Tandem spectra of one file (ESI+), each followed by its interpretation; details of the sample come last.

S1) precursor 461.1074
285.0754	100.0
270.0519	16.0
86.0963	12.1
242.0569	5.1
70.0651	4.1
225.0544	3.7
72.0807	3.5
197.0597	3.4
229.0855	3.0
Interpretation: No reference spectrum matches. Formula: undetermined. Precursor loses C6H8O6 to 285.0754. Low-mass fragments fit 86.0963 C5H12N+. Retention time: 3.9 min.

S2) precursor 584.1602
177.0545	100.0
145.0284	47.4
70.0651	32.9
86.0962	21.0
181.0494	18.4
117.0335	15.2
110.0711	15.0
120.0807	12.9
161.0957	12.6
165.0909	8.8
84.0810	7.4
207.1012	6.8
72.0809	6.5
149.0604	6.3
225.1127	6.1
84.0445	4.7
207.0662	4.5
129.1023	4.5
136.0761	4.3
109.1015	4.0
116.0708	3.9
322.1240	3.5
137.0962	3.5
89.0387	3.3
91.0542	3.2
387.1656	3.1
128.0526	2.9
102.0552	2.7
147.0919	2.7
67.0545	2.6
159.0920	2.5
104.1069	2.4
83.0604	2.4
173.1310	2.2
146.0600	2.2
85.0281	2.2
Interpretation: Tentative composition C25H30NO15+. Estimated probability 0.66. Retention time: 4.0 min.
Peak formulas, by exact mass: 225.1127 = C12H17O4+; 207.1012 = C12H15O3+; 181.0494 = C9H9O4+; 177.0545 = C10H9O3+; 165.0909 = C10H13O2+; 161.0957 = C11H13O+; 149.0604 = C9H9O2+; 145.0284 = C9H5O2+; 117.0335 = C8H5O+

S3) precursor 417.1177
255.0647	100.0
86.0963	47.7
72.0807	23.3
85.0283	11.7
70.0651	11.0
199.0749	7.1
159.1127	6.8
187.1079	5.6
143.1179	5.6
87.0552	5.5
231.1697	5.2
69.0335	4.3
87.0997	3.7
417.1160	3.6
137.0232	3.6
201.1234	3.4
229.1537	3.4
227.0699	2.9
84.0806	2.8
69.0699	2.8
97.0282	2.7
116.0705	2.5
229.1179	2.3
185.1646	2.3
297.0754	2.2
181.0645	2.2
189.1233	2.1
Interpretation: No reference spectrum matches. Tentative formulas, best first: C14H21N6O7S+, score 0.26. Precursor loses C6H10O5 to 255.0647. Low-mass fragments fit 159.1127 C7H15N2O2+, 143.1179 C7H15N2O+, 87.0552 C3H7N2O+, 86.0963 C5H12N+, 85.0283 C4H5O2+, 72.0807 C4H10N+, 70.0651 C4H8N+. Possible markers: 86.0963 (leucine or isoleucine immonium). Retention time: 4.0 min.

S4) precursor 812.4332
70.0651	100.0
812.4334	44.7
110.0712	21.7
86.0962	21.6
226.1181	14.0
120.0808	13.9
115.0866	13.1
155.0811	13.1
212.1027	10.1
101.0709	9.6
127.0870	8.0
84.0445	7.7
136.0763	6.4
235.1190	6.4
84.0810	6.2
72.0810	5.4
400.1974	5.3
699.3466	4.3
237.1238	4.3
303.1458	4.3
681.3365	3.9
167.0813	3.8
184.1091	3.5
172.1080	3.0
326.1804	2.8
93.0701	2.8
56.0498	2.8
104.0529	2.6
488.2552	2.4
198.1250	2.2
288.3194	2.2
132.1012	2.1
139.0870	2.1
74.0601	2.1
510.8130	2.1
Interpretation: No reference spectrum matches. Formula: undetermined. Low-mass fragments fit 155.0811 C7H11N2O2+, 127.0870 C6H11N2O+, 120.0808 C8H10N+, 115.0866 C5H11N2O+, 110.0712 C5H8N3+, 101.0709 C4H9N2O+, 86.0962 C5H12N+, 84.0810 C5H10N+, 84.0445 C4H6NO+, 72.0810 C4H10N+, 70.0651 C4H8N+. Possible markers: 110.0712 (histidine immonium), 86.0962 (leucine or isoleucine immonium), 70.0651 (proline immonium). Retention time: 4.3 min.

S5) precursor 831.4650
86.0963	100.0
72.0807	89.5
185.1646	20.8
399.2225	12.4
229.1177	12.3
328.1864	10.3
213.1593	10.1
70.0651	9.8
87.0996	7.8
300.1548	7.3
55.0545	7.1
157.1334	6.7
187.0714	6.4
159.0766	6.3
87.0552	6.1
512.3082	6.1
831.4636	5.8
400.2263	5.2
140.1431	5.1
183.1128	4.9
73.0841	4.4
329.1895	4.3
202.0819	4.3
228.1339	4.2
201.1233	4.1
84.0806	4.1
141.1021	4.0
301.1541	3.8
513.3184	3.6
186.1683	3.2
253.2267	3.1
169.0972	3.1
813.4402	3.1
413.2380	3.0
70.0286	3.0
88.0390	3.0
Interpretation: Ion C36H64N9O13+, likely [M+H]+ of C36H63N9O13; structure open. The selected precursor is its M+1 isotope peak. Estimated probability 0.80. Retention time: 4.3 min.

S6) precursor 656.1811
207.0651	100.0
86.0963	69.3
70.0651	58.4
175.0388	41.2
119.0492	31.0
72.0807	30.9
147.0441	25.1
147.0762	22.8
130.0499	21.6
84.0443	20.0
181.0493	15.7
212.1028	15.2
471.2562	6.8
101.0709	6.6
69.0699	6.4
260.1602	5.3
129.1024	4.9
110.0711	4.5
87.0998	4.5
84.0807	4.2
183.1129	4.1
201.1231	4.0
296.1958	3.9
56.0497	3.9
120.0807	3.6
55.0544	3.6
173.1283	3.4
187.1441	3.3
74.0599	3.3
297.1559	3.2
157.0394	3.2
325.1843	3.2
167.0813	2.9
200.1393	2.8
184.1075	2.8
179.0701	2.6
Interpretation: Tentative composition C28H34NO17+. Estimated probability 0.78. Retention time: 4.4 min.
Peak formulas, by exact mass: 207.0651 = C11H11O4+; 181.0493 = C9H9O4+; 175.0388 = C10H7O3+; 147.0441 = C9H7O2+; 119.0492 = C8H7O+; 69.0699 = C5H9+

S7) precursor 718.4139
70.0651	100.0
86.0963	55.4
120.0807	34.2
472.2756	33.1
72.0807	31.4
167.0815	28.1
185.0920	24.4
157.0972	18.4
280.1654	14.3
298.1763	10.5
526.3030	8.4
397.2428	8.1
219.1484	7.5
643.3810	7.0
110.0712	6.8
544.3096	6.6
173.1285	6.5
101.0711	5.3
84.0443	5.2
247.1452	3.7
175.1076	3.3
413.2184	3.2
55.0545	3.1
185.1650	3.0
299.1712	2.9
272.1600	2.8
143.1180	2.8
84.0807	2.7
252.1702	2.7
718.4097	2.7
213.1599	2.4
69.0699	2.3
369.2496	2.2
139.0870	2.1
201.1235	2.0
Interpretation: Ion C35H56N7O9+, likely [M+H]+ of C35H55N7O9; structure open. Estimated probability 0.73. Retention time: 4.5 min.
Peak formulas, by exact mass: 718.4097 = C35H56N7O9+ (precursor); 643.3810 = C33H51N6O7+; 544.3096 = C23H42N7O8+; 526.3030 = C28H40N5O5+; 472.2756 = C21H38N5O7+; 280.1654 = C14H22N3O3+; 219.1484 = C13H19N2O+; 185.0920 = C8H13N2O3+; 173.1285 = C8H17N2O2+; 167.0815 = C8H11N2O2+; 157.0972 = C7H13N2O2+; 120.0807 = C8H10N+; 110.0712 = C5H8N3+; 101.0711 = C4H9N2O+; 86.0963 = C5H12N+; 84.0443 = C4H6NO+; 72.0807 = C4H10N+; 70.0651 = C4H8N+

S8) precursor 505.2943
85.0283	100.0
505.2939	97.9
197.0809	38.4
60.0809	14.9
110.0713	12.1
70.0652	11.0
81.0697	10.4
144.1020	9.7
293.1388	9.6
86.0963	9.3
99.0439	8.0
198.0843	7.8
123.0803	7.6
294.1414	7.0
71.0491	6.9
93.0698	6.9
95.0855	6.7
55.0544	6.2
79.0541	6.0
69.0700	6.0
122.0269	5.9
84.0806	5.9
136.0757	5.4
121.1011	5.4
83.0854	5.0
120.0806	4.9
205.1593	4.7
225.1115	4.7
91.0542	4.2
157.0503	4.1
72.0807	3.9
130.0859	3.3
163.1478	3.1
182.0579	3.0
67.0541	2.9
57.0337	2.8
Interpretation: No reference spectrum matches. Formula: undetermined. Low-mass fragments fit 144.1020 C7H14NO2+, 136.0757 C8H10NO+, 123.0803 C8H11O+, 121.1011 C9H13+, 110.0713 C5H8N3+, 99.0439 C5H7O2+, 95.0855 C7H11+, 93.0698 C7H9+, 86.0963 C5H12N+, 85.0283 C4H5O2+, 84.0806 C5H10N+, 81.0697 C6H9+, 79.0541 C6H7+, 71.0491 C4H7O+, 70.0652 C4H8N+, 69.0700 C5H9+, 60.0809 C3H10N+, 55.0544 C4H7+. Possible markers: 85.0283 (the acylcarnitine marker). Retention time: 4.5 min.

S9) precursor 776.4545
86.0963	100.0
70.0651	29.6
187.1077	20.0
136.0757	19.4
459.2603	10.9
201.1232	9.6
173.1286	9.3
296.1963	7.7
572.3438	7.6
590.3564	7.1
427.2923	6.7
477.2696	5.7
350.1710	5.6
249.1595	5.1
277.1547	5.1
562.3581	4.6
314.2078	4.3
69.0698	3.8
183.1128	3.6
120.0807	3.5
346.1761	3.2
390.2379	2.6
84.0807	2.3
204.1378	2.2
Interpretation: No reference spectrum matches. Formula: undetermined. Low-mass fragments fit 173.1286 C8H17N2O2+, 136.0757 C8H10NO+, 86.0963 C5H12N+, 70.0651 C4H8N+. Possible markers: 136.0757 (tyrosine immonium), 86.0963 (leucine or isoleucine immonium), 70.0651 (proline immonium). Retention time: 4.6 min.

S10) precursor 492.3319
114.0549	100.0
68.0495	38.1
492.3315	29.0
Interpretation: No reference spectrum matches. Tentative formulas, best first: C28H46NO6+, score 0.81. Assuming C28H46NO6+: assigned ions: 114.0549 C5H8NO2+, 68.0495 C4H6N+. Retention time: 4.6 min.

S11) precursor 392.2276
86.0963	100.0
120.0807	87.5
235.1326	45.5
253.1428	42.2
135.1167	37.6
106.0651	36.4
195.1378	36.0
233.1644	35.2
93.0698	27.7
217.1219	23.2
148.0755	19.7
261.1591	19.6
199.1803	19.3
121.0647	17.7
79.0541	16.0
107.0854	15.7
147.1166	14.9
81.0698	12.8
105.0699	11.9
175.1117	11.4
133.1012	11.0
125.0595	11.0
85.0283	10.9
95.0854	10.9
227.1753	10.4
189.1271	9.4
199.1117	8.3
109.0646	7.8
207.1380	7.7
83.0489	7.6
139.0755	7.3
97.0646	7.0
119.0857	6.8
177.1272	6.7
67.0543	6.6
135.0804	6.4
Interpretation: Tentative composition C18H34NO8+. Estimated probability 0.89. Retention time: 4.6 min.
Peak formulas, by exact mass: 207.1380 = C13H19O2+; 199.1117 = C14H15O+; 195.1378 = C12H19O2+; 189.1271 = C13H17O+; 177.1272 = C12H17O+; 175.1117 = C12H15O+; 147.1166 = C11H15+; 139.0755 = C8H11O2+; 135.1167 = C10H15+; 135.0804 = C9H11O+; 133.1012 = C10H13+; 125.0595 = C7H9O2+; 121.0647 = C8H9O+; 119.0857 = C9H11+; 109.0646 = C7H9O+; 107.0854 = C8H11+; 105.0699 = C8H9+; 97.0646 = C6H9O+; 95.0854 = C7H11+; 93.0698 = C7H9+; 85.0283 = C4H5O2+; 83.0489 = C5H7O+; 81.0698 = C6H9+; 79.0541 = C6H7+; 67.0543 = C5H7+

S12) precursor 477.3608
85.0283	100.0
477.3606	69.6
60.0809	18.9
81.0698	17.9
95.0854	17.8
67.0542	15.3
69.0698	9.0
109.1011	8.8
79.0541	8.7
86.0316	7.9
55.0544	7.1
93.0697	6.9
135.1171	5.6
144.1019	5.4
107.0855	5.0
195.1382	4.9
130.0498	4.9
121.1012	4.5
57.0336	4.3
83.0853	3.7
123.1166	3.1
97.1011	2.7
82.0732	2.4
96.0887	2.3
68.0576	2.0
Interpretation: A weak lead: CAR 18:0;O3, C25H49NO7, [M+H]+. The selected precursor is its M+1 isotope peak. Estimated probability 0.75. Retention time: 4.8 min.

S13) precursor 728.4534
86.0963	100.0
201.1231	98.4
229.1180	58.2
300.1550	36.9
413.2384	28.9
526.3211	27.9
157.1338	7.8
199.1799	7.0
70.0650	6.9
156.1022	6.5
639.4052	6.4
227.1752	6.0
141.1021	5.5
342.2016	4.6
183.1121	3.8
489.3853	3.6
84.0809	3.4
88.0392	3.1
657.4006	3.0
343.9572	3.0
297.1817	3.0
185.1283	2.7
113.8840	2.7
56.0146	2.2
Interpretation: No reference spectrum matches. Formula: undetermined. Low-mass fragments fit 157.1338 C8H17N2O+, 156.1022 C8H14NO2+, 141.1021 C7H13N2O+, 86.0963 C5H12N+, 70.0650 C4H8N+. Possible markers: 86.0963 (leucine or isoleucine immonium). Retention time: 5.1 min.

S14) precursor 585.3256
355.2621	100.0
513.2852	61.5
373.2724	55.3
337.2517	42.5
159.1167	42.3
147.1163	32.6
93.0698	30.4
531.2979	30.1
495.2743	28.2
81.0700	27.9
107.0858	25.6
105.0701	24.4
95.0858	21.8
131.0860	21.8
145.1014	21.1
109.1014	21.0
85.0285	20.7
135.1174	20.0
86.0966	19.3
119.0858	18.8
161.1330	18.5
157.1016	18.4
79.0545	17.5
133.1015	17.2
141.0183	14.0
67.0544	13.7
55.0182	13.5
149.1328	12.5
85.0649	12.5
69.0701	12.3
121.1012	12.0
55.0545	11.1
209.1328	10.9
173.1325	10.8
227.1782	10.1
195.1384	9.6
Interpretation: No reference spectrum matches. Formula: undetermined. Low-mass fragments fit 173.1325 C13H17+, 161.1330 C12H17+, 159.1167 C12H15+, 157.1016 C12H13+, 149.1328 C11H17+, 147.1163 C11H15+, 145.1014 C11H13+, 141.0183 C6H5O4+, 135.1174 C10H15+, 133.1015 C10H13+, 131.0860 C10H11+, 121.1012 C9H13+, 119.0858 C9H11+, 109.1014 C8H13+, 107.0858 C8H11+, 105.0701 C8H9+, 95.0858 C7H11+, 93.0698 C7H9+, 86.0966 C5H12N+, 85.0649 C5H9O+, 85.0285 C4H5O2+, 81.0700 C6H9+, 79.0545 C6H7+, 69.0701 C5H9+, 67.0544 C5H7+, 55.0545 C4H7+, 55.0182 C3H3O+. Possible markers: 86.0966 (leucine or isoleucine immonium). Retention time: 5.2 min.

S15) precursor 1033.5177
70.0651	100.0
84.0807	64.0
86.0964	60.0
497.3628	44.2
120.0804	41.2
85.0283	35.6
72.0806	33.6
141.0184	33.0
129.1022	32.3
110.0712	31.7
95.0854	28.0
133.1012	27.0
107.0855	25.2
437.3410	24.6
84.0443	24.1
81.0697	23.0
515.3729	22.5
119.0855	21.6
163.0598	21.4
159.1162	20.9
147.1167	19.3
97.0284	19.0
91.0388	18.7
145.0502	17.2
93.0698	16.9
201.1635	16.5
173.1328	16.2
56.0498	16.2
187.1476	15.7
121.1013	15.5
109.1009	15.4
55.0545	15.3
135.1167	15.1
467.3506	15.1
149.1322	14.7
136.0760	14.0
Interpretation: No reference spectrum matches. Formula: undetermined. Low-mass fragments fit 173.1328 C13H17+, 159.1162 C12H15+, 149.1322 C11H17+, 147.1167 C11H15+, 141.0184 C6H5O4+, 136.0760 C8H10NO+, 135.1167 C10H15+, 133.1012 C10H13+, 129.1022 C6H13N2O+, 121.1013 C9H13+, 120.0804 C8H10N+, 119.0855 C9H11+, 110.0712 C5H8N3+, 109.1009 C8H13+, 107.0855 C8H11+, 97.0284 C5H5O2+, 95.0854 C7H11+, 93.0698 C7H9+, 91.0388 C3H7O3+, 86.0964 C5H12N+, 85.0283 C4H5O2+, 84.0807 C5H10N+, 84.0443 C4H6NO+, 81.0697 C6H9+, 72.0806 C4H10N+, 70.0651 C4H8N+, 56.0498 C3H6N+, 55.0545 C4H7+. Possible markers: 120.0804 (phenylalanine immonium), 110.0712 (histidine immonium), 86.0964 (leucine or isoleucine immonium). Retention time: 5.3 min.

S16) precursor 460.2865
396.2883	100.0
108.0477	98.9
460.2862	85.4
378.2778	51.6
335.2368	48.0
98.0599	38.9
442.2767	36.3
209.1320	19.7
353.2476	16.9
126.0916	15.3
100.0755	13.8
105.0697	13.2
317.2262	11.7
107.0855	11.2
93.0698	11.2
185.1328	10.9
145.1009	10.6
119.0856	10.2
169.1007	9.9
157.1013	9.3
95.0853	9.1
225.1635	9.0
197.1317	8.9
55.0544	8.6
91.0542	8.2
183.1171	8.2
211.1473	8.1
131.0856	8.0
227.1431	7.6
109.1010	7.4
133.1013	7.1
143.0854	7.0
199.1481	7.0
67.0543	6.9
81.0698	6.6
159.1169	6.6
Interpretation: Tentative composition C27H42NO3S+. Possibly formed in the source. Estimated probability 0.72. Retention time: 5.5 min.
Peak formulas, by exact mass: 460.2862 = C27H42NO3S+ (precursor); 442.2767 = C27H40NO2S+; 396.2883 = C26H38NO2+; 378.2778 = C26H36NO+; 353.2476 = C24H33O2+; 335.2368 = C24H31O+; 317.2262 = C24H29+; 227.1431 = C16H19O+; 225.1635 = C17H21+; 211.1473 = C16H19+; 209.1320 = C16H17+; 199.1481 = C15H19+; 197.1317 = C15H17+; 185.1328 = C14H17+; 183.1171 = C14H15+; 169.1007 = C13H13+; 159.1169 = C12H15+; 157.1013 = C12H13+; 145.1009 = C11H13+; 143.0854 = C11H11+; 133.1013 = C10H13+; 131.0856 = C10H11+; 126.0916 = C7H12NO+; 119.0856 = C9H11+; 109.1010 = C8H13+; 108.0477 = C3H10NOS+; 107.0855 = C8H11+; 105.0697 = C8H9+; 100.0755 = C5H10NO+; 98.0599 = C5H8NO+; 95.0853 = C7H11+; 93.0698 = C7H9+; 91.0542 = C7H7+; 81.0698 = C6H9+; 67.0543 = C5H7+; 55.0544 = C4H7+

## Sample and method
Organism: Mus musculus
Mass spectrometer: Q Exactive
Extract: 70% methanol
Material: cecum
Project: BAAT knockout mouse metabolome
